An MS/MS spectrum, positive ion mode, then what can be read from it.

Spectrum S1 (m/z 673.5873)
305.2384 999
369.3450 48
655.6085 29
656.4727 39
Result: Best ion formula, uncertain: C45H78NaO2+. A better scan would help confirm this. Some main peaks are unassigned, so the spectrum may be mixed. RT 29.1 min.

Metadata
Sample origin: Homo sapiens
Acquired on: LTQ Velos ETD
Clinical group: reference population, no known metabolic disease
Method: LC-MS/MS lipidomics, positive mode
Material: cerebrospinal fluid
Project: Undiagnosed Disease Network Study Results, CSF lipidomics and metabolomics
